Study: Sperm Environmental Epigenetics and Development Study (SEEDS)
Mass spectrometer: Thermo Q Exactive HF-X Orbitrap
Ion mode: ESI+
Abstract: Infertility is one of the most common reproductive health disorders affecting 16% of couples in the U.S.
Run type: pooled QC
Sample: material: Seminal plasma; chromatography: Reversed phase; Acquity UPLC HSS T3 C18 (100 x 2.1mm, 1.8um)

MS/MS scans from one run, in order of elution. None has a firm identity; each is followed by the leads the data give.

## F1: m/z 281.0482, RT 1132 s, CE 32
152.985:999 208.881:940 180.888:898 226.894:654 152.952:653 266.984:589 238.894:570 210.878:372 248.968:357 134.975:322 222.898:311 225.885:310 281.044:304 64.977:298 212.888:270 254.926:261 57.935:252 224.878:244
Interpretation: Reads as inorganic or metal-containing ion. Estimated probability 0.80.

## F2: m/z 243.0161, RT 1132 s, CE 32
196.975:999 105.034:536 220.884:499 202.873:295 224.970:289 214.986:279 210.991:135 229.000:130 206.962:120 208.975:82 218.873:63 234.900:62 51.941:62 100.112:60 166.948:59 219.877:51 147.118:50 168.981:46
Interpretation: Reads as inorganic or metal-containing ion. Estimated probability 0.80.

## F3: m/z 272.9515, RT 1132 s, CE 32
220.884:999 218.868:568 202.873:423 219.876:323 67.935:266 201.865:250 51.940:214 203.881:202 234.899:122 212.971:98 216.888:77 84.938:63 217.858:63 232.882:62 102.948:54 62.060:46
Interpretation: Reads as inorganic or metal-containing ion. Estimated probability 0.80. The spectrum may be mixed.

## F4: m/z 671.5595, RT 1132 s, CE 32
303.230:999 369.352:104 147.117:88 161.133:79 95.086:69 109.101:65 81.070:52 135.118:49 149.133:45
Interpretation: Small ions: 161.133 C12H17+, 147.117 C11H15+, 109.101 C8H13+, 95.086 C7H11+, 81.070 C6H9+. Formula: undetermined. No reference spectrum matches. The spectrum may be mixed.

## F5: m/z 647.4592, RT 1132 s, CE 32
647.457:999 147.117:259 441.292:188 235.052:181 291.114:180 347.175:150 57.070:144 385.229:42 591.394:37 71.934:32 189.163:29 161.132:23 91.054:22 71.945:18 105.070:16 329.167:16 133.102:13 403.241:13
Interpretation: Tentatively Irgafos 168, CC(C)(C)c1ccc(OP(Oc2ccc(C(C)(C)C)cc2C(C)(C)C)Oc2ccc(C(C)(C)C)cc2C(C)(C)C)c(C(C)(C)C)c1 (C42H63O3P, [M+H]+). Estimated probability 0.50.
Possible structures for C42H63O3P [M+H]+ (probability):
- Irgafos 168, CC(C)(C)c1ccc(OP(Oc2ccc(C(C)(C)C)cc2C(C)(C)C)Oc2ccc(C(C)(C)C)cc2C(C)(C)C)c(C(C)(C)C)c1 50%
- tris(3,5-ditert-butylphenyl) phosphite, CC(C)(C)c1cc(OP(Oc2cc(C(C)(C)C)cc(C(C)(C)C)c2)Oc2cc(C(C)(C)C)cc(C(C)(C)C)c2)cc(C(C)(C)C)c1 7%
- none of these 43%
Fragment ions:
- 57.070 C4H9+
- 91.054 C7H7+
- 105.070 C8H9+
- 133.102 C10H13+
- 147.117 C11H15+
- 161.132 C12H17+
- 189.163 C14H21+
- 235.052 C12H12O3P+
- 291.114 C16H20O3P+
- 403.241 C24H36O3P+
- 647.457 C42H64O3P+ precursor

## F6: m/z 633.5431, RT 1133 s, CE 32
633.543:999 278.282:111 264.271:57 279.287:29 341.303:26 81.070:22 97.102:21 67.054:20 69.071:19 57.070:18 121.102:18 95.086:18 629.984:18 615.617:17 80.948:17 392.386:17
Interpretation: Small ions: 121.102 C9H13+, 97.102 C7H13+, 95.086 C7H11+, 81.070 C6H9+, 67.054 C5H7+, 57.070 C4H9+. Formula: undetermined. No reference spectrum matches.

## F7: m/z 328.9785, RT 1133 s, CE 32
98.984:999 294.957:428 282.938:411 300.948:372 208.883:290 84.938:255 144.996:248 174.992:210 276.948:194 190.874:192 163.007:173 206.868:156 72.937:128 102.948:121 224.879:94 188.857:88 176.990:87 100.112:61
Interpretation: Reads as inorganic or metal-containing ion. Estimated probability 0.80.

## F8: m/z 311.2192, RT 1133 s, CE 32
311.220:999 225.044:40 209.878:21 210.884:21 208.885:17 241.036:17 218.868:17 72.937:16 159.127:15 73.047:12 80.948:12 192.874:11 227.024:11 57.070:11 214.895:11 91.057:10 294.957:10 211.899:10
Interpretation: Probably not a sample metabolite as such: magnesium adduct ion, MgC18H32ONa+. Estimated probability 0.97.

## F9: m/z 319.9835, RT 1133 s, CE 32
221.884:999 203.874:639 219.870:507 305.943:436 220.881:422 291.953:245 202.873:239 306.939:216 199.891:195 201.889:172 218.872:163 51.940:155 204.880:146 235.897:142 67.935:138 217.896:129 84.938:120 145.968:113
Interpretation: Reads as inorganic or metal-containing ion. Estimated probability 0.80.

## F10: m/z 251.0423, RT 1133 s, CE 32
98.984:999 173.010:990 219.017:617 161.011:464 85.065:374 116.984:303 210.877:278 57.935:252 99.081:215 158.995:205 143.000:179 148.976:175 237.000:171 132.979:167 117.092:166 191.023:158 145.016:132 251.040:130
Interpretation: Precursor loses CH4O to 219.017. Small ions: 99.081 C6H11O+, 85.065 C5H9O+. Formula: undetermined. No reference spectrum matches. The spectrum may be mixed.

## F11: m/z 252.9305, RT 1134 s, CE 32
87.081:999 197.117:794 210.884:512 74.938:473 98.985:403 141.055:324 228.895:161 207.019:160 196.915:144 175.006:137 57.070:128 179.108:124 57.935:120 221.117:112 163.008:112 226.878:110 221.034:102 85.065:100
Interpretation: Precursor loses C3H6 to 210.884. Formula: undetermined. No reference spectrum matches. The spectrum may be mixed.

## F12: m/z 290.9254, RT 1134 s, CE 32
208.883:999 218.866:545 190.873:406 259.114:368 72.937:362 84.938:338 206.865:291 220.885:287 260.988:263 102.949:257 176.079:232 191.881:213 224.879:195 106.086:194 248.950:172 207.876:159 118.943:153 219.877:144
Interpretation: Reads as inorganic or metal-containing ion. Estimated probability 0.80. The spectrum may be mixed.

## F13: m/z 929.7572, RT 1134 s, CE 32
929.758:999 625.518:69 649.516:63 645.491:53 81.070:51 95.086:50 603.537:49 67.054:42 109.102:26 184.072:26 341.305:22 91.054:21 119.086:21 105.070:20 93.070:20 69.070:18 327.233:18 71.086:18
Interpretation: Small ions: 119.086 C9H11+, 105.070 C8H9+, 95.086 C7H11+, 93.070 C7H9+, 91.054 C7H7+, 81.070 C6H9+, 71.086 C5H11+, 69.070 C5H9+, 67.054 C5H7+. Often a marker: 91.054 (benzyl or tropylium); isomers are possible. Formula: undetermined. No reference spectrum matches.

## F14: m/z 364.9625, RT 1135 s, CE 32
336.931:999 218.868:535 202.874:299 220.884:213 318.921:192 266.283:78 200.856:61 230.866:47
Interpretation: Reads as inorganic or metal-containing ion. Estimated probability 0.80.

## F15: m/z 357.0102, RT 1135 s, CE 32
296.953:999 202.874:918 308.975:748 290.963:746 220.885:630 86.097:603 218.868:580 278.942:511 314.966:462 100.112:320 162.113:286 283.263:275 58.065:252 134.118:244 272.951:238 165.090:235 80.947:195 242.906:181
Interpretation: Reads as inorganic or metal-containing ion. Estimated probability 0.80.
